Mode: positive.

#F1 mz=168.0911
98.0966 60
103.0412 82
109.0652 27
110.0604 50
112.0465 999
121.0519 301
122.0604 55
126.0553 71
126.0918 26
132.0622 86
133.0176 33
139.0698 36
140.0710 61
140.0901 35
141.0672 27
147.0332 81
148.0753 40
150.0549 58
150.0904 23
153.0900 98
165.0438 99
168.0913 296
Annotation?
By mass alone: 140.0710 C7H10NO2+, 126.0553 C6H8NO2+, 122.0604 C7H8NO+, 110.0604 C6H8NO+, 98.0966 C6H12N+. Retention 3.1 min.

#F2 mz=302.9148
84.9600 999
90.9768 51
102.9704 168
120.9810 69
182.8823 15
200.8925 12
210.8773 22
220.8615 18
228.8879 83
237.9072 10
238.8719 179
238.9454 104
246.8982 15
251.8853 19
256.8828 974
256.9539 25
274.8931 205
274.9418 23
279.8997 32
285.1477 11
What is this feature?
Reads as inorganic or metal-containing ion. Retention 0.6 min.

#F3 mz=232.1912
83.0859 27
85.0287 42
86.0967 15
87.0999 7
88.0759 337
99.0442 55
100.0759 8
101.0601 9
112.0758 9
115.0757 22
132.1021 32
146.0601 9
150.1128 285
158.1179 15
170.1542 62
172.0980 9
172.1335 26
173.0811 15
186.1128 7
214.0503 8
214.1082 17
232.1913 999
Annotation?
Composition C12H26NO3+; not identified further. A better scan would help confirm this. Retention 2.3 min.
Fragment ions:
- 232.1913 precursor
- 172.1335 C9H18NO2+ (loss of C3H8O)
- 170.1542 C10H20NO+ (loss of C2H6O2)
- 158.1179 C8H16NO2+ (loss of C4H10O)
- 150.1128 C6H16NO3+ (loss of C6H10)
- 132.1021 C6H14NO2+
- 115.0757 C6H11O2+
- 99.0442 C5H7O2+
- 88.0759 C4H10NO+
- 86.0967 C5H12N+
- 85.0287 C4H5O2+
- 83.0859 C6H11+

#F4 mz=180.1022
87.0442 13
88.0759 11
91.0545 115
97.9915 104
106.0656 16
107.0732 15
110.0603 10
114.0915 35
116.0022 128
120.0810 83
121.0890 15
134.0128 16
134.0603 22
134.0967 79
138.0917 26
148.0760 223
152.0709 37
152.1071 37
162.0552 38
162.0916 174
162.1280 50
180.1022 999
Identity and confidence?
C10H14NO2+; most likely C10H13NO2 as [M+H]+. No structure assigned. Retention 1.8 min.
Fragment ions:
- 180.1022 precursor
- 162.0916 C10H12NO+ (loss of H2O)
- 152.1071 C9H14NO+ (loss of CO)
- 152.0709 C8H10NO2+ (loss of C2H4)
- 148.0760 C9H10NO+ (loss of CH4O)
- 138.0917 C8H12NO+ (loss of C2H2O)
- 134.0967 C9H12N+ (loss of CH2O2)
- 134.0603 C8H8NO+ (loss of C2H6O)
- 120.0810 C8H10N+ (loss of C2H4O2)
- 114.0915 C6H12NO+ (loss of C4H2O)
- 110.0603 C6H8NO+ (loss of C4H6O)
- 106.0656 C7H8N+ (loss of C3H6O2)
- 91.0545 C7H7+ (loss of C3H7NO2)
- 88.0759 C4H10NO+ (loss of C6H4O)
- 87.0442 C4H7O2+ (loss of C6H7N)

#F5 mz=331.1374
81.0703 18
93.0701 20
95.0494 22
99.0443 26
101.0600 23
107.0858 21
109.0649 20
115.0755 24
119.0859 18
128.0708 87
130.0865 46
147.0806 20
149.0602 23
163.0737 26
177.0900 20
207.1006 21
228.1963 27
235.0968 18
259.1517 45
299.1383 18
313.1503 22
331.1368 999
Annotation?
Best ion formula, uncertain: C13H24NaO8+. Another ion of the same compound would help confirm this. Retention 4.9 min.
Fragment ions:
- 331.1368 precursor
- 259.1517 C11H24NaO5+ (loss of C2O3)
- 235.0968 C13H15O4+ (loss of H9NaO4)
- 163.0737 C8H12NaO2+
- 149.0602 C9H9O2+
- 147.0806 C10H11O+
- 119.0859 C9H11+
- 115.0755 C6H11O2+
- 109.0649 C7H9O+
- 107.0858 C8H11+
- 101.0600 C5H9O2+
- 99.0443 C5H7O2+
- 95.0494 C6H7O+
- 93.0701 C7H9+
- 81.0703 C6H9+

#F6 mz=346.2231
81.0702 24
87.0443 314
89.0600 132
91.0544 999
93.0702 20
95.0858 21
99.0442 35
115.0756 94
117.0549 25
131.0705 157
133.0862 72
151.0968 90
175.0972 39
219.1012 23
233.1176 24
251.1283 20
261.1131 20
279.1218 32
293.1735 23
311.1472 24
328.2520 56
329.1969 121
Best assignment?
Tentatively OCCOCCOCCOCCOCCOCc1ccccc1 (C17H28O6, [M+NH4]+). Retention 6.3 min.
Fragment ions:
- 329.1969 C17H29O6+ (loss of NH3)
- 151.0968 C6H15O4+
- 131.0705 C6H11O3+
- 115.0756 C6H11O2+
- 91.0544 C7H7+
- 89.0600 C4H9O2+
- 87.0443 C4H7O2+
Possible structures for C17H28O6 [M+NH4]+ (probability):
- OCCOCCOCCOCCOCCOCc1ccccc1 0.66
- none of these 0.34

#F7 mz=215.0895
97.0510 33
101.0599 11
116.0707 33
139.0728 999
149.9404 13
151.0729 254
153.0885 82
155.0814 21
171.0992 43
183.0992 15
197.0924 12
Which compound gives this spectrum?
C8H16NaO5+; most likely C8H16O5 as [M+Na]+. No structure assigned. Retention 0.7 min.
Fragment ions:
- 171.0992 C7H16NaO3+ (loss of CO2)
- 153.0885 C7H14NaO2+ (loss of CH2O3)
- 151.0729 C7H12NaO2+ (loss of CH2O2 + H2O)
- 139.0728 C6H12NaO2+ (loss of C2H4O3)

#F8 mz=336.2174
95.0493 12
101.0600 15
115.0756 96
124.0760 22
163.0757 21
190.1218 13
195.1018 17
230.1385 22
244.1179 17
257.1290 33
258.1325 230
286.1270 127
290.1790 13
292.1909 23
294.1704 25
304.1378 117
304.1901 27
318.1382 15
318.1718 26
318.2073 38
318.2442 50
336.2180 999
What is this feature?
Best ion formula, uncertain: C19H30NO4+. Retention 5.9 min.

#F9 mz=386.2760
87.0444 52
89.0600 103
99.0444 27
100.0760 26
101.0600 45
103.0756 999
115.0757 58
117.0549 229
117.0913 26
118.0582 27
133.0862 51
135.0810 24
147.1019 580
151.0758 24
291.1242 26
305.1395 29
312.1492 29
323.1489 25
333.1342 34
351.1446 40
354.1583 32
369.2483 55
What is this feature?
[M+NH4]+ of C17H36O8; a weak lead is 1,3-bis[2-[2-(2-methoxyethoxy)ethoxy]ethoxy]propane, COCCOCCOCCOCCCOCCOCCOCCOC or something close to it. Retention 5.0 min.
Fragment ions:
- 369.2483 C17H37O8+ (loss of NH3)
- 147.1019 C7H15O3+
- 117.0549 C5H9O3+
- 115.0757 C6H11O2+
- 103.0756 C5H11O2+
- 101.0600 C5H9O2+
- 89.0600 C4H9O2+
- 87.0444 C4H7O2+
Possible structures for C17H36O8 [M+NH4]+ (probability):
- 1,3-bis[2-[2-(2-methoxyethoxy)ethoxy]ethoxy]propane, COCCOCCOCCOCCCOCCOCCOCCOC 0.07
- CCOCCOCCOCCOCCOCCOCCOCCOC 0.07
- none of these 0.86

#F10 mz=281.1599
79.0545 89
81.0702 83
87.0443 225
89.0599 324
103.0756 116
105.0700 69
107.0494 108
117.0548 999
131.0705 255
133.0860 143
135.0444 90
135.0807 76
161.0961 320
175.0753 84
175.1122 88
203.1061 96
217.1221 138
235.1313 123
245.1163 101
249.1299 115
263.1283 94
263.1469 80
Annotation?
Candidate ion formulas, none certain: C12H25O7+ (64% of fragment height). Top candidate: [M+H]+ of C12H24O7. Assuming C12H25O7+: fragments: 161.0961 C11H13O+, 135.0807 C9H11O+, 135.0444 C8H7O2+, 131.0705 C6H11O3+, 117.0548 C5H9O3+, 107.0494 C7H7O+, 105.0700 C8H9+, 103.0756 C5H11O2+, 89.0599 C4H9O2+, 87.0443 C4H7O2+, 81.0702 C6H9+, 79.0545 C6H7+. Retention 4.0 min.

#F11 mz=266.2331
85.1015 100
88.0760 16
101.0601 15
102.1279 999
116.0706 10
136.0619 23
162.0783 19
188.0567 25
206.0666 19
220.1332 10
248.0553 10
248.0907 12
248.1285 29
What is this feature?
Best ion formula, uncertain: C13H32NO4+. Retention 2.1 min.
Fragment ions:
- 102.1279 C6H16N+
- 85.1015 C6H13+

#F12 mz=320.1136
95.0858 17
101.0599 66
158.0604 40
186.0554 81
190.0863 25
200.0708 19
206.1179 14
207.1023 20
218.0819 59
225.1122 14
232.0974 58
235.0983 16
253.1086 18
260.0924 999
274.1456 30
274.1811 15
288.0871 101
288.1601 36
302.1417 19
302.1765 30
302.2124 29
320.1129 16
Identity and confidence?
C16H18NO6+; most likely C16H17NO6 as [M+H]+. No structure assigned. Retention 5.5 min.
Fragment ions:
- 320.1129 precursor
- 288.0871 C15H14NO5+ (loss of CH4O)
- 260.0924 C14H14NO4+ (loss of C2H4O2)
- 232.0974 C13H14NO3+ (loss of C3H4O3)
- 218.0819 C12H12NO3+
- 186.0554 C11H8NO2+
- 158.0604 C10H8NO+
- 101.0599 C5H9O2+

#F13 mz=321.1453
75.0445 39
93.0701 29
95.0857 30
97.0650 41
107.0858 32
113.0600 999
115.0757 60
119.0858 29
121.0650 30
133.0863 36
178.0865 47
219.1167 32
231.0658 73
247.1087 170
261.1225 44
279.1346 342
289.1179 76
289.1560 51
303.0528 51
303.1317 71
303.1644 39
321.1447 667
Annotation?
Best ion formula, uncertain: C16H21N2O5+. Retention 5.4 min.
Fragment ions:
- 321.1447 precursor
- 289.1179 C15H17N2O4+ (loss of CH4O)
- 279.1346 C14H19N2O4+ (loss of C2H2O)
- 247.1087 C13H15N2O3+ (loss of C3H6O2)
- 231.0658 C13H11O4+ (loss of C3H10N2O)
- 178.0865 C10H12NO2+
- 115.0757 C6H11O2+
- 113.0600 C6H9O2+
- 97.0650 C6H9O+

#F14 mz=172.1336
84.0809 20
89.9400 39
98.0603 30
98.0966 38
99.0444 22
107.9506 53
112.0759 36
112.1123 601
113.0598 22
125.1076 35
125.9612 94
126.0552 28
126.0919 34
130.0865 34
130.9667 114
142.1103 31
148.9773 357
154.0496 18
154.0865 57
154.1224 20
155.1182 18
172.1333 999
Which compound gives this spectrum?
C9H18NO2+; most likely C9H17NO2 as [M+H]+. No structure assigned. Retention 1.0 min.
Fragment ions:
- 172.1333 precursor
- 130.0865 C6H12NO2+ (loss of C3H6)
- 126.0919 C7H12NO+ (loss of C2H6O)
- 112.1123 C7H14N+ (loss of C2H4O2)
- 112.0759 C6H10NO+ (loss of C3H8O)
- 98.0966 C6H12N+ (loss of C3H6O2)
- 98.0603 C5H8NO+ (loss of C4H10O)

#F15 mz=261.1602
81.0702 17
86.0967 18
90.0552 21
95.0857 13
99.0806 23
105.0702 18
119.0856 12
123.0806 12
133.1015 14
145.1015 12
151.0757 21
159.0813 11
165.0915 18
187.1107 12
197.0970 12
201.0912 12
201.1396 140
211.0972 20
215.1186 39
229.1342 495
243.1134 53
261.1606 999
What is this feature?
C15H21N2O2+; most likely C15H20N2O2 as [M+H]+. No structure assigned. Retention 5.6 min.
Fragment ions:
- 261.1606 precursor
- 229.1342 C14H17N2O+ (loss of CH4O)
- 215.1186 C13H15N2O+ (loss of C2H6O)
- 201.1396 C13H17N2+ (loss of C2H4O2)
- 151.0757 C9H11O2+
- 99.0806 C6H11O+
- 90.0552 C3H8NO2+
Possible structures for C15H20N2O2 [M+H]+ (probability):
- COC1(OC)CCCN2CC(c3ccccc3)N=C21 0.14
- none of these 0.86

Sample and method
Source given for the study: environmental samples
Mass spectrometer: Q Exactive
Material: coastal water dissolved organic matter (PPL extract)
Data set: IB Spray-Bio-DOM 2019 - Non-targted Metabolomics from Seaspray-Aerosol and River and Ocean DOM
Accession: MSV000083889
